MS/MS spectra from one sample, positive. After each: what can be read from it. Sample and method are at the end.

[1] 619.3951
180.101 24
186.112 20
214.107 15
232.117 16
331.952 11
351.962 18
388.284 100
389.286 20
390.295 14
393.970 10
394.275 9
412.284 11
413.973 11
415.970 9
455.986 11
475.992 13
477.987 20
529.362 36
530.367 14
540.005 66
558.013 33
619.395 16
Tentative composition C39H55O6+. This spectrum alone may not be enough to confirm it. Much of the strong signal is not assigned to this ion. tR 6.3 min.

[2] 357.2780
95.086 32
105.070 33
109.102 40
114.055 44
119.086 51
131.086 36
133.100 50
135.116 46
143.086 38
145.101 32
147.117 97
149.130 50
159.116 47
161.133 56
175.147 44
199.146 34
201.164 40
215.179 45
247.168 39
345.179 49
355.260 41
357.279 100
Tentative composition C24H37O2+. Confidence 0.55. tR 6.4 min.
Peaks:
- m/z 95.086 C7H11+
- m/z 105.070 C8H9+
- m/z 109.102 C8H13+
- m/z 119.086 C9H11+
- m/z 131.086 C10H11+
- m/z 133.100 C10H13+
- m/z 135.116 C10H15+
- m/z 143.086 C11H11+
- m/z 145.101 C11H13+
- m/z 147.117 C11H15+
- m/z 159.116 C12H15+
- m/z 161.133 C12H17+
- m/z 175.147 C13H19+
- m/z 199.146 C15H19+
- m/z 201.164 C15H21+
- m/z 215.179 C16H23+
- m/z 247.168 C16H23O2+
- m/z 357.279 precursor

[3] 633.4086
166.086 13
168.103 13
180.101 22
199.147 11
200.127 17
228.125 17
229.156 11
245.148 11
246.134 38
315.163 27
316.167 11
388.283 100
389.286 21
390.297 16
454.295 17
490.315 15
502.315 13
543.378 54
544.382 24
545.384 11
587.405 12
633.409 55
Precursor loses CH2O2 to 587.405. Formula candidates: C35H57N2O8+ (score 0.11, explains 100%). tR 6.5 min.

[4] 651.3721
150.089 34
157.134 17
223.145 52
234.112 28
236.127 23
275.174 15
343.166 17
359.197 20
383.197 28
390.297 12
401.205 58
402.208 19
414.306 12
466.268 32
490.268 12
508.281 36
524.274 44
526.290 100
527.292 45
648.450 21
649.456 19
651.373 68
Tentative composition C33H56NaO11+. This ion alone may not settle the call. tR 6.6 min.

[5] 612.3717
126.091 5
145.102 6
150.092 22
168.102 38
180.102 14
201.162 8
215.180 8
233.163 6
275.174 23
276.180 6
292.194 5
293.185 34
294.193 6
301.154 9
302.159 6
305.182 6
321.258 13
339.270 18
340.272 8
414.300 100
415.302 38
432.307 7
Ion C32H54NO10+, likely [M+H]+ of C32H53NO10; structure open. Likely class: Steroids and steroid derivatives. Confidence 0.89. tR 6.6 min.
Peaks:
- m/z 126.091 C7H12NO+
- m/z 145.102 C11H13+
- m/z 150.092 C9H12NO+
- m/z 168.102 C9H14NO2+
- m/z 180.102 C10H14NO2+
- m/z 215.180 C16H23+
- m/z 292.194 C17H26NO3+
- m/z 294.193 C13H28NO6+
- m/z 302.159 C14H24NO6+
- m/z 321.258 C24H33+
- m/z 339.270 C24H35O+
- m/z 414.300 C26H40NO3+
Candidates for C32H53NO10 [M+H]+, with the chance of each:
- CC(CCC(=O)NCC(=O)O)C1CCC2C3CCC4CC(OC5OC(CO)C(O)C(O)C5O)CCC4(C)C3CC(O)C12C: 0.28
- CC(CCC(=O)NCC(=O)O)C1CCC2C3CCC4CC(O)CCC4(C)C3CC(OC3OC(CO)C(O)C(O)C3O)C12C (in silico): 0.03
- not listed: 0.69

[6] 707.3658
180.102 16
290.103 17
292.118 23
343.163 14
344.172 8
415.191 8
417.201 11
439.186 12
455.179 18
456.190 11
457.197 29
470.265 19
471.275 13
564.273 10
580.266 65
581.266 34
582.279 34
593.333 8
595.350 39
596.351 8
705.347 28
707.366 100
Formula candidates: C38H51N4O9+ (score 0.08, explains 100%). tR 6.8 min.

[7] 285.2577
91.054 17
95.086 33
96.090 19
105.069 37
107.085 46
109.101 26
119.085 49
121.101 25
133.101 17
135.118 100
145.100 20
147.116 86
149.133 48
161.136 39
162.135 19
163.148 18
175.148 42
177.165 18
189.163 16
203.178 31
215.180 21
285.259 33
Tentatively pregnanediol, CC(O)C1CCC2C3CCC4CC(O)CCC4(C)C3CCC12C or a related isomer (C21H36O2, [M+H-2H2O]+). Confidence 0.66. tR 6.8 min.
Peaks:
- m/z 91.054 C7H7+
- m/z 95.086 C7H11+
- m/z 105.069 C8H9+
- m/z 107.085 C8H11+
- m/z 109.101 C8H13+
- m/z 119.085 C9H11+
- m/z 121.101 C9H13+
- m/z 133.101 C10H13+
- m/z 135.118 C10H15+
- m/z 147.116 C11H15+
- m/z 149.133 C11H17+
- m/z 163.148 C12H19+
- m/z 175.148 C13H19+
- m/z 177.165 C13H21+
- m/z 189.163 C14H21+
- m/z 203.178 C15H23+
- m/z 215.180 C16H23+
- m/z 285.259 precursor
Candidates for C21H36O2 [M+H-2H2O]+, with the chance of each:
- pregnanediol, CC(O)C1CCC2C3CCC4CC(O)CCC4(C)C3CCC12C: 0.24
- not listed: 0.76

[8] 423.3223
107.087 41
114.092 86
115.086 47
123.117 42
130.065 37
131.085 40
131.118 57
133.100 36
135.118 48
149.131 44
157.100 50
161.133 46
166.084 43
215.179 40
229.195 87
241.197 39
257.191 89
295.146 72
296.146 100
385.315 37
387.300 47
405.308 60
Tentative composition C24H43N2O4+. This ion alone may not settle the call. Confidence 0.57. tR 6.9 min.
Peaks:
- m/z 107.087 C8H11+
- m/z 114.092 C6H12NO+
- m/z 115.086 C5H11N2O+
- m/z 123.117 C9H15+
- m/z 130.065 C9H8N+
- m/z 131.085 C10H11+
- m/z 131.118 C6H15N2O+
- m/z 135.118 C10H15+
- m/z 149.131 C11H17+
- m/z 157.100 C12H13+
- m/z 161.133 C12H17+
- m/z 215.179 C16H23+
- m/z 229.195 C17H25+
- m/z 387.300 C24H39N2O2+
- m/z 405.308 C24H41N2O3+

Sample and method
The study covers: Homo sapiens, Rattus norvegicus
Instrument: maXis
Preparation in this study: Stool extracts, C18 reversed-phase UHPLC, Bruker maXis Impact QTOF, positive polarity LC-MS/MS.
Material: stool
Method: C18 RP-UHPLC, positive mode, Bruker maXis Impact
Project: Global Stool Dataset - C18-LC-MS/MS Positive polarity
Tags: Stool
